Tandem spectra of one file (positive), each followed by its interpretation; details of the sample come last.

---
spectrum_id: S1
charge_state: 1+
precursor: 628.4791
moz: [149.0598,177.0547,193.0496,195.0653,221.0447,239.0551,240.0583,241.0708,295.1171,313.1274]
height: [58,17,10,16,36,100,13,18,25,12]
Best ion formula, uncertain: C35H66NO8+. It comes off at 386 s.
Peak formulas, by exact mass: 149.0598 = C9H9O2+; 177.0547 = C10H9O3+; 193.0496 = C10H9O4+; 195.0653 = C10H11O4+; 221.0447 = C11H9O5+; 239.0551 = C11H11O6+; 241.0708 = C11H13O6+; 295.1171 = C15H19O6+; 313.1274 = C15H21O7+

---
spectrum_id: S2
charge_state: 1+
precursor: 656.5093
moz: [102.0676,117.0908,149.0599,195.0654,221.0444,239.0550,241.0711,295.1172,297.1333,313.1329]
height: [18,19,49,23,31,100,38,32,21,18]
Best ion formula, uncertain: C37H70NO8+. A better scan would help confirm this. It comes off at 387 s.
Peak formulas, by exact mass: 117.0908 = C6H13O2+; 149.0599 = C9H9O2+; 195.0654 = C10H11O4+; 221.0444 = C11H9O5+; 239.0550 = C11H11O6+; 241.0711 = C11H13O6+; 295.1172 = C15H19O6+; 297.1333 = C15H21O6+

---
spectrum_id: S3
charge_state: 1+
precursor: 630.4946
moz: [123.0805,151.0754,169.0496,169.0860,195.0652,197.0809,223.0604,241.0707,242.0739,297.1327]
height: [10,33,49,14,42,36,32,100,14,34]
Likely formula C35H64O8 ([M+NH4]+, ion C35H68NO8+). It comes off at 388 s.
Peak formulas, by exact mass: 123.0805 = C8H11O+; 151.0754 = C9H11O2+; 169.0496 = C8H9O4+; 169.0860 = C9H13O3+; 195.0652 = C10H11O4+; 197.0809 = C10H13O4+; 223.0604 = C11H11O5+; 241.0707 = C11H13O6+; 297.1327 = C15H21O6+

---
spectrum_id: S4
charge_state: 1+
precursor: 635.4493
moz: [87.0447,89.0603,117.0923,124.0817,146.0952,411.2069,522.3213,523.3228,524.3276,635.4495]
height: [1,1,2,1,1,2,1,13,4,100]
Likely formula C35H64O8 ([M+Na]+, ion C35H64NaO8+). A better scan would help confirm this. It comes off at 389 s.
Peak formulas, by exact mass: 87.0447 = C4H7O2+; 523.3228 = C27H48NaO8+; 635.4495 = precursor

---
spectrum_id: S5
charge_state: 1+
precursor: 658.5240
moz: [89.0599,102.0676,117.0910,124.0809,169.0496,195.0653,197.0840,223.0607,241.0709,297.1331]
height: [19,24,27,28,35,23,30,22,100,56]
Fragments with one fitting formula: 89.0599 C4H9O2+. Commonly read as 89.0599 (polyethylene glycol unit), though other structures fit. It comes off at 389 s.

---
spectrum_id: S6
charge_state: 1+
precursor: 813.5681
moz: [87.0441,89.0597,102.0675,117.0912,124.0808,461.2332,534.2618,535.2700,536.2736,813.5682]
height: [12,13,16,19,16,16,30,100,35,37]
Best ion formula, uncertain: C53H73N4O3+. It comes off at 389 s.
Peak formulas, by exact mass: 87.0441 = C4H7O2+; 117.0912 = C6H13O2+; 461.2332 = C30H29N4O+; 534.2618 = C33H34N4O3+•; 535.2700 = C33H35N4O3+; 813.5682 = precursor
Ranked candidates for C53H72N4O3 [M+H]+: C=Cc1c(C)c2cc3nc(c4c5[nH]c(cc6nc(cc1[nH]2)C(C)=C6CC)c(C)c5C(=O)C4)C(CCC(=O)OCC=C(C)CCCC(C)CCCC(C)CCCC(C)C)C3C (15%); something else (85%)

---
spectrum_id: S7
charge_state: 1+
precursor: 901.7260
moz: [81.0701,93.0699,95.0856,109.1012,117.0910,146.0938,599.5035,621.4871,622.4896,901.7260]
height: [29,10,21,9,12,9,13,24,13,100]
Best ion formula, uncertain: C57H98NaO6+. It comes off at 391 s.
Peak formulas, by exact mass: 81.0701 = C6H9+; 93.0699 = C7H9+; 95.0856 = C7H11+; 109.1012 = C8H13+; 117.0910 = C6H13O2+; 622.4896 = C39H67NaO4+•; 901.7260 = precursor

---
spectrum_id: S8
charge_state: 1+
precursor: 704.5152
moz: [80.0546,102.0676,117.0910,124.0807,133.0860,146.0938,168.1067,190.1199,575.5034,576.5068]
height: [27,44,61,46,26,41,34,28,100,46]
No annotation. It comes off at 394 s.

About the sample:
Organism: Zea mays
Instrument: Q-Exactive
Preparation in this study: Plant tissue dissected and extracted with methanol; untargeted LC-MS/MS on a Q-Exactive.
Extract: methanol
Treatment: untreated control
Material: corn plant tissue
Title: Corn-Bacillus Interaction V
